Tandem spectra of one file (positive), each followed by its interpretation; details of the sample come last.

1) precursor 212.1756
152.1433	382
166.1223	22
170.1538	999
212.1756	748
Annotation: Ion C11H22N3O+, likely [M+H]+ of C11H21N3O; structure open. (p = 0.82). Retention 5.2 min.
Annotated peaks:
152.1433 C10H18N+ (loss of CH4N2O)
170.1538 C10H20NO+ (loss of CH2N2)
212.1756 C11H22N3O+ (precursor)

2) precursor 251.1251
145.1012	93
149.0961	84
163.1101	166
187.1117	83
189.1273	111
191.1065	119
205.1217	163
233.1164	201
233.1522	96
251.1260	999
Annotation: Ion C12H20NaO4+, likely [M+Na]+ of C12H20O4; structure open. (p = 0.77). Retention 5.2 min.
Annotated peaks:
145.1012 C11H13+
149.0961 C10H13O+
163.1101 C9H16NaO+ (loss of C3H4O3)
191.1065 C12H15O2+ (loss of H5NaO2)
251.1260 C12H20NaO4+ (precursor)

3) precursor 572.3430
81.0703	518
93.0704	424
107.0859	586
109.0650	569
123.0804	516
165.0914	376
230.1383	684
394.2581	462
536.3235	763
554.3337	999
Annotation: Best ion formula, uncertain: C29H50NO10+. (p = 0.61). Retention 5.1 min.
Annotated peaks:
81.0703 C6H9+
93.0704 C7H9+
107.0859 C8H11+
109.0650 C7H9O+
165.0914 C10H13O2+
230.1383 C11H20NO4+
536.3235 C29H46NO8+ (loss of 2 H2O)
554.3337 C29H48NO9+ (loss of H2O)

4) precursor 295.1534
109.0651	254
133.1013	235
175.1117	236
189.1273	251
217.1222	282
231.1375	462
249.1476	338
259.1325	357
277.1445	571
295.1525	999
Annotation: Precursor loses H2O to 277.1445, 2 H2O to 259.1325, CH2O2 to 249.1476, CH2O2 + H2O to 231.1375. By mass alone: 109.0651 C7H9O+. Retention 5.2 min.

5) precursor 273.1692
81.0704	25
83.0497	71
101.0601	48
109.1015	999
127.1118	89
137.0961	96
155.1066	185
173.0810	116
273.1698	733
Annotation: Best ion formula, uncertain: C14H25O5+. (p = 0.56). Retention 5.3 min.
Annotated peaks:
83.0497 C5H7O+
101.0601 C5H9O2+
109.1015 C8H13+
127.1118 C8H15O+
137.0961 C9H13O+
155.1066 C9H15O2+
173.0810 C8H13O4+
273.1698 C14H25O5+ (precursor)

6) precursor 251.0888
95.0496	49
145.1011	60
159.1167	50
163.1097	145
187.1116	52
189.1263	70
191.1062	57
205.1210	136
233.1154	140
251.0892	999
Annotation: Ion C11H16NaO5+, likely [M+Na]+ of C11H16O5; structure open. (p = 0.82). Retention 5.2 min.
Annotated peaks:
95.0496 C6H7O+
163.1097 C9H16NaO+ (loss of C2O4)
251.0892 C11H16NaO5+ (precursor)

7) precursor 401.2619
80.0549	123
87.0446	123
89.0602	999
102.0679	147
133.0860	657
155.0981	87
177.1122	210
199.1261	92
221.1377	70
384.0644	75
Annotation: By mass alone: 89.0602 C4H9O2+, 87.0446 C4H7O2+. Often a marker: 89.0602 (polyethylene glycol unit); isomers are possible. Retention 5.1 min.

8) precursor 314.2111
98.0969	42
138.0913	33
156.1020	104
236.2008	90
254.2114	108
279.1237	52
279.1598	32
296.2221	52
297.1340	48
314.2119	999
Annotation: Best ion formula, uncertain: C20H28NO2+. This spectrum alone may not be enough to confirm it. Retention 5.1 min.

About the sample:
Source given for the study: environmental samples
Mass spectrometer: Q Exactive
Study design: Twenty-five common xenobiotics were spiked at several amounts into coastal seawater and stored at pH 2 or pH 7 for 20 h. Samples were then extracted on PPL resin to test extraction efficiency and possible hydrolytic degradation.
Run details: material: seawater extracted on PPL resin; dose: 10 ng; storage ph: 7; treatment: xenobiotic mix spike; time: 20 h; setting: coastal seawater pier
Project: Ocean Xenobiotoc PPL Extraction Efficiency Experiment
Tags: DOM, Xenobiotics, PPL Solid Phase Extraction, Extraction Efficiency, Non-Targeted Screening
